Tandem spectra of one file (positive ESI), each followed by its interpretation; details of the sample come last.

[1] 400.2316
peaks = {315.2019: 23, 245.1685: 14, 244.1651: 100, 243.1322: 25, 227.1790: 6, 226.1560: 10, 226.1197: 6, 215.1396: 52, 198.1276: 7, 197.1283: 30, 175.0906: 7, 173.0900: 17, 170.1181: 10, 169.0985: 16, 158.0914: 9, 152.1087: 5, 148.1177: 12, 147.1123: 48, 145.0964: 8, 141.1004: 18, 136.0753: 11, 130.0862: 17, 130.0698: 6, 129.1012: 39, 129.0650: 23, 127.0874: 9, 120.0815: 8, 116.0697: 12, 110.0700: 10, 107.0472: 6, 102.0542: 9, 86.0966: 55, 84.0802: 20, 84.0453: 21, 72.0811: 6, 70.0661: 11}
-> Small ions: 170.1181 C9H16NO2+, 136.0753 C8H10NO+, 130.0862 C6H12NO2+, 86.0966 C5H12N+, 72.0811 C4H10N+. Possible markers: 86.0966 (leucine or isoleucine immonium). Elutes at 3.0 min.

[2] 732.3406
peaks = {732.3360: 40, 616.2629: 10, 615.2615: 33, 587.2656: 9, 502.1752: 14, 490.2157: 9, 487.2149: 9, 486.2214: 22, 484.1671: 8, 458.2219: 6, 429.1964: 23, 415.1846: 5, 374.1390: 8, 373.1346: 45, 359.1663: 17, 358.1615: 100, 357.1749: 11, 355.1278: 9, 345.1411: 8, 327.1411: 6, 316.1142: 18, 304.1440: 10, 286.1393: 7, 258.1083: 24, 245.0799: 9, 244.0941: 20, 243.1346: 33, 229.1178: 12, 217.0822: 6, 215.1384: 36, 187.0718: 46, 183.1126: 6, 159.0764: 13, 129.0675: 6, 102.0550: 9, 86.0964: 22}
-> Small ions: 159.0764 C6H11N2O3+, 102.0550 C4H8NO2+, 86.0964 C5H12N+. Possible markers: 86.0964 (leucine or isoleucine immonium). Elutes at 2.9 min.

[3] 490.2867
peaks = {472.2735: 3, 401.2406: (9, "C18H33N4O6+"), 383.2260: 6, 374.2135: 3, 373.2061: 9, 302.1741: 12, 290.1734: 4, 284.1590: 5, 283.1842: 13, 282.1811: (30, "C14H24N3O3+"), 272.1630: 7, 237.1578: 3, 202.1243: 8, 202.0798: 3, 201.1233: (100, "C9H17N2O3+"), 201.0904: 3, 192.1044: 6, 191.1025: (63, "C7H15N2O4+"), 184.1168: 12, 183.1124: (93, "C9H15N2O2+"), 174.1329: 19, 173.1281: (99, "C8H17N2O2+"), 173.0919: (17, "C7H13N2O3+"), 157.0972: 4, 156.1243: 3, 155.1190: 7, 138.0914: (6, "C8H12NO+"), 136.0754: (5, "C8H10NO+"), 130.0507: (5, "C5H8NO3+"), 128.1071: (16, "C7H14NO+"), 116.0697: 5, 111.0927: (6, "C6H11N2+"), 102.0534: 4, 86.0960: 3, 84.0447: (6, "C4H6NO+"), 72.0810: (21, "C4H10N+")}
-> Tentative composition C21H40N5O8+. Confidence 0.83. Elutes at 2.7 min.

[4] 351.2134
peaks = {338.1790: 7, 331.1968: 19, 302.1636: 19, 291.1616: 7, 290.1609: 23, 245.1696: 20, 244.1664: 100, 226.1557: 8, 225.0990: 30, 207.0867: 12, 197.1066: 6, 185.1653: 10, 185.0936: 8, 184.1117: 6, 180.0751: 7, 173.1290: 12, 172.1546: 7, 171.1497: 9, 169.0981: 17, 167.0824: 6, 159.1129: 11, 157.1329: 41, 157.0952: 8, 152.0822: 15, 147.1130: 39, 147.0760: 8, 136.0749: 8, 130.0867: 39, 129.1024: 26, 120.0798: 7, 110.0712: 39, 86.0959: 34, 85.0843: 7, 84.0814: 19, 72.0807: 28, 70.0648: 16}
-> Small ions: 173.1290 C8H17N2O2+, 171.1497 C9H19N2O+, 159.1129 C7H15N2O2+, 152.0822 C7H10N3O+, 147.1130 C6H15N2O2+, 130.0867 C6H12NO2+, 129.1024 C6H13N2O+, 110.0712 C5H8N3+, 72.0807 C4H10N+, 70.0648 C4H8N+. Possible markers: 110.0712 (histidine immonium), 70.0648 (proline immonium). Elutes at 2.6 min.

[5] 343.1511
peaks = {324.1579: 11, 307.1286: (20, "C15H19N2O5+"), 289.1173: 13, 278.1519: 18, 265.1208: 23, 262.1214: 18, 261.1234: (53, "C14H17N2O3+"), 244.0967: (41, "C14H14NO3+"), 239.1401: (13, "C12H19N2O3+"), 237.1246: 16, 236.1271: 11, 235.1452: 11, 219.1139: (100, "C12H15N2O2+"), 218.1169: (26, "C13H16NO2+"), 215.1196: 9, 209.1285: (19, "C11H17N2O2+"), 202.0865: (47, "C12H12NO2+"), 200.1088: 20, 196.0621: 9, 192.0656: (13, "C10H10NO3+"), 190.1243: 9, 189.1048: 8, 178.0854: (8, "C10H12NO2+"), 176.1081: 52, 174.0918: (9, "C11H12NO+"), 172.1116: (8, "C12H14N+"), 162.0921: (11, "C10H12NO+"), 160.0402: (13, "C9H6NO2+"), 158.0797: 11, 150.0536: 9, 148.1114: (46, "C10H14N+"), 146.0965: (12, "C10H12N+"), 139.0867: (10, "C7H11N2O+"), 130.0859: (21, "C6H12NO2+"), 120.0822: 10, 84.0808: (45, "C5H10N+")}
-> C15H23N2O7+; most likely C15H22N2O7 as [M+H]+. No structure assigned. Confidence 0.87. Elutes at 0.5 min.
Ranked candidates for C15H22N2O7 [M+H]+: NC(CCCCn1c(C(=O)O)ccc1C1OCC(O)C1O)C(=O)O (in silico), p=0.13; none of these, p=0.87

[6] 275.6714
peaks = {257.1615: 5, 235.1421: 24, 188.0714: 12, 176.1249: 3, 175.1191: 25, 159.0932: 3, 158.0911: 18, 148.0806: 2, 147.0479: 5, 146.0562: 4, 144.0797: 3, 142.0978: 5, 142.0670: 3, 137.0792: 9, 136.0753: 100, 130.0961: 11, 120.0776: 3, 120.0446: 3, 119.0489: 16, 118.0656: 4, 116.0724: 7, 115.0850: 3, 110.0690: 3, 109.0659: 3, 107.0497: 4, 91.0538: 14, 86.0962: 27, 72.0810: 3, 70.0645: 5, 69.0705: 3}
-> No annotation. Elutes at 2.4 min.

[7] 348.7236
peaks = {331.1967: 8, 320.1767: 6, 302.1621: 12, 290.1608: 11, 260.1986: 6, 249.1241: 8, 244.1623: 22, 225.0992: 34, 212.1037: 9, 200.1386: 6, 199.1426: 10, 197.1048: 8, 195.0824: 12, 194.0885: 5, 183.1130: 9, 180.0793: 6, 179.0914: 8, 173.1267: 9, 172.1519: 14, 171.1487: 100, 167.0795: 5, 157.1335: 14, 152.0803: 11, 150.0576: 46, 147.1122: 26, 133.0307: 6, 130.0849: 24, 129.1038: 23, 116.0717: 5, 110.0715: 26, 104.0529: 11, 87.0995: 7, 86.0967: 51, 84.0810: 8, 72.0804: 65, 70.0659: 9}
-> Small ions: 110.0715 C5H8N3+, 86.0967 C5H12N+, 84.0810 C5H10N+, 72.0804 C4H10N+. Possible markers: 110.0715 (histidine immonium), 86.0967 (leucine or isoleucine immonium). Elutes at 2.6 min.

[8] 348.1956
peaks = {338.1814: 5, 292.0933: 5, 290.1635: 7, 249.1256: 22, 244.1652: (12, "C11H22N3O3+"), 225.0946: (10, "C12H17O2S+"), 212.0979: 7, 207.0840: (4, "C12H15OS+"), 201.1284: (4, "C14H17O+"), 200.1372: 11, 199.1445: (11, "C10H19N2O2+"), 195.0812: 5, 183.1131: (8, "C9H15N2O2+"), 172.1522: 9, 171.1484: (92, "C9H19N2O+"), 169.0927: 6, 167.0780: 5, 166.0614: (5, "C7H8N3O2+"), 159.0893: 4, 152.0850: (5, "C4H14N3OS+"), 150.0596: 30, 148.1160: 6, 147.1125: (15, "C6H15N2O2+"), 143.1536: (8, "C8H19N2+"), 136.0761: (6, "C8H10NO+"), 133.0323: (19, "C5H9O2S+"), 130.0854: (9, "C6H12NO2+"), 130.0506: (5, "C5H8NO3+"), 129.1015: (17, "C6H13N2O+"), 120.0809: (4, "C8H10N+"), 116.0711: (9, "C5H10NO2+"), 110.0715: (22, "C5H8N3+"), 104.0514: 8, 86.0959: (32, "C5H12N+"), 84.0803: (10, "C5H10N+"), 72.0814: (100, "C4H10N+")}
-> Tentatively Val-Val-Met, CSCCC(NC(=O)C(NC(=O)C(N)C(C)C)C(C)C)C(=O)O or a related isomer (C15H29N3O4S, [M+H]+). Confidence 0.51. Elutes at 2.6 min.
Ranked candidates for C15H29N3O4S [M+H]+: Val-Val-Met, CSCCC(NC(=O)C(NC(=O)C(N)C(C)C)C(C)C)C(=O)O, p=0.28; none of these, p=0.72

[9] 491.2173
peaks = {435.2014: 5, 434.1986: 19, 418.1782: 5, 319.1726: 41, 303.1410: (5, "C18H23O2S+"), 302.1438: 9, 245.0789: 4, 242.0759: 5, 232.1464: 10, 219.1119: (5, "C12H15N2O2+"), 215.1129: 14, 203.0653: 5, 201.0865: (18, "C8H13N2O4+"), 198.0863: 4, 191.1178: (15, "C11H15N2O+"), 185.0961: 4, 183.0743: 7, 175.1170: 10, 174.0970: 4, 173.0923: (47, "C7H13N2O3+"), 158.0906: 19, 156.0797: 5, 155.0833: 21, 145.0991: 4, 136.0764: (5, "C8H10NO+"), 129.1027: (5, "C6H13N2O+"), 128.0716: (5, "C6H10NO2+"), 121.0860: 7, 120.0807: (100, "C8H10N+"), 116.0693: 9, 112.0870: (6, "C5H10N3+"), 103.0542: (6, "C8H7+"), 102.0547: (20, "C4H8NO2+"), 86.0995: 6, 84.0451: (10, "C4H6NO+"), 70.0652: (6, "C4H8N+")}
-> Tentative composition C20H35N4O8S+. This spectrum alone may not be enough to confirm it. Confidence 0.54. Elutes at 2.5 min.

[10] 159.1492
peaks = {142.1244: 11, 103.0568: 4, 101.0600: 11, 100.0771: 3, 87.1011: 7, 86.0963: (100, "C5H12N+"), 84.0811: (4, "C5H10N+"), 69.0707: (4, "C5H9+")}
-> Tentative composition C8H19N2O+. This spectrum alone may not be enough to confirm it. Confidence 0.71. Elutes at 0.4 min.

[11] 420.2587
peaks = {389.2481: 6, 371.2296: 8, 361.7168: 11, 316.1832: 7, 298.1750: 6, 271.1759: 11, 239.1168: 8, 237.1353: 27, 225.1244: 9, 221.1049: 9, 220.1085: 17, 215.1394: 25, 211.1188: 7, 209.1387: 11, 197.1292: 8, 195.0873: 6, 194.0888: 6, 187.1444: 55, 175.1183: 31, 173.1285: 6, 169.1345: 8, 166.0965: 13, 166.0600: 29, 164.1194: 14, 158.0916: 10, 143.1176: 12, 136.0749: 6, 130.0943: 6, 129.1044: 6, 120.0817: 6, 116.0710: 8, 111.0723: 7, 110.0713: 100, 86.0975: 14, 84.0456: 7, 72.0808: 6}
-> Small ions: 173.1285 C8H17N2O2+, 143.1176 C7H15N2O+, 116.0710 C5H10NO2+, 110.0713 C5H8N3+, 72.0808 C4H10N+. Possible markers: 110.0713 (histidine immonium). Elutes at 2.9 min.

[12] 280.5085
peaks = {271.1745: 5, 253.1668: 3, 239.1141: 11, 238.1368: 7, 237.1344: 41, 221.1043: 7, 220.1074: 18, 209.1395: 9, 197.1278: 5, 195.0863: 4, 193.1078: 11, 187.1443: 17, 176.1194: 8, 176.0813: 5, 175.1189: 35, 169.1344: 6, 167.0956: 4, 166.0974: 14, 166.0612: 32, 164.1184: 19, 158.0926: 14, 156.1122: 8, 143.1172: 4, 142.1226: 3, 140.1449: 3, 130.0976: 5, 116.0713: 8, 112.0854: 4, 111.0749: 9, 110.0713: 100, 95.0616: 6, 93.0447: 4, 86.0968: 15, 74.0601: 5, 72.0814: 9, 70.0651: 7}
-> Small ions: 70.0651 C4H8N+. Elutes at 2.9 min.

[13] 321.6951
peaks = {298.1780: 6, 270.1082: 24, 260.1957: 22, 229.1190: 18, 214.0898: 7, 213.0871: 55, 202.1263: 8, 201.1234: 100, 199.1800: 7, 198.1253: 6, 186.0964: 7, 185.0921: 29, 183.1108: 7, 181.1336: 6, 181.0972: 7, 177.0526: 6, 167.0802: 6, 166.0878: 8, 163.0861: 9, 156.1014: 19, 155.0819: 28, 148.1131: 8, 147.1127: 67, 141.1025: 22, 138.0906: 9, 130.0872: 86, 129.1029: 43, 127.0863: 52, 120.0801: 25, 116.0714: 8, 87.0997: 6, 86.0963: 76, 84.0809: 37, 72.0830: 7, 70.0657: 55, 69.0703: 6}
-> Small ions: 86.0963 C5H12N+, 84.0809 C5H10N+, 69.0703 C5H9+. Possible markers: 86.0963 (leucine or isoleucine immonium), 84.0809 (lysine or pipecolate immonium). Elutes at 2.8 min.

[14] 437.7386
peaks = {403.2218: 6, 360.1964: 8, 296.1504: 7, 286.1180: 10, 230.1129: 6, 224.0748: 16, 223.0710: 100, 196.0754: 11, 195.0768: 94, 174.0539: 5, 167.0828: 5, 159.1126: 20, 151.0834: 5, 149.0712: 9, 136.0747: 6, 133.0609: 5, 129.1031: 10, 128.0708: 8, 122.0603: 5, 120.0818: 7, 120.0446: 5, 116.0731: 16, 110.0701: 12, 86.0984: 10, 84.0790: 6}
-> Small ions: 159.1126 C7H15N2O2+, 128.0708 C6H10NO2+, 122.0603 C7H8NO+. Elutes at 2.7 min.

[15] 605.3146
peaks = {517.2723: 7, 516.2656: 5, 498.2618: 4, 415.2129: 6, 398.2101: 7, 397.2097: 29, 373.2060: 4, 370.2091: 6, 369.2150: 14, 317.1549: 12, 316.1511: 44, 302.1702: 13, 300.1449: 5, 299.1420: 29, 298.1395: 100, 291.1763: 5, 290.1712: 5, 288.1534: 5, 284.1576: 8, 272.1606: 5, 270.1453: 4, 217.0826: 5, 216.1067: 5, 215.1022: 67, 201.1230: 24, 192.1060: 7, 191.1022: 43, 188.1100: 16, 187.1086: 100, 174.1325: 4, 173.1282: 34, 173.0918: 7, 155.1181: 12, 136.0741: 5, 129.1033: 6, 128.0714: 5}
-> Small ions: 173.1282 C8H17N2O2+, 173.0918 C7H13N2O3+, 155.1181 C8H15N2O+. Elutes at 2.9 min.

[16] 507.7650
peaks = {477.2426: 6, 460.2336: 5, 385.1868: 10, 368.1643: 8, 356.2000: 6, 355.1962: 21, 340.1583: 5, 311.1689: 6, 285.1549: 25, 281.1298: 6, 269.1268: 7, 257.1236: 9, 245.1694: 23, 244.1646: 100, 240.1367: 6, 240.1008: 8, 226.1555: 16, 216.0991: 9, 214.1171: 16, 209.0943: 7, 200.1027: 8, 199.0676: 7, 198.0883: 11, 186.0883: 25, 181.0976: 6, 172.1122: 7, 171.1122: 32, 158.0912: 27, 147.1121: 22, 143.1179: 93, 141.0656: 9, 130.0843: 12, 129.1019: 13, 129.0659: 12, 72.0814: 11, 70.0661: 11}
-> Small ions: 172.1122 C12H14N+, 143.1179 C7H15N2O+, 141.0656 C6H9N2O2+, 129.1019 C6H13N2O+, 129.0659 C5H9N2O2+. Elutes at 2.2 min.

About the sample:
Sample origin: Acinonyx jubatus
Instrument: maXis
Study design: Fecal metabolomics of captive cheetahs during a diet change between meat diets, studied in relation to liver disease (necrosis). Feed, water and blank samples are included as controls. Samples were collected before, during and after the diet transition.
This injection: treatment: diet change to new meat diet; method: C18 positive ESI maXis; health: healthy; material: feces
Title: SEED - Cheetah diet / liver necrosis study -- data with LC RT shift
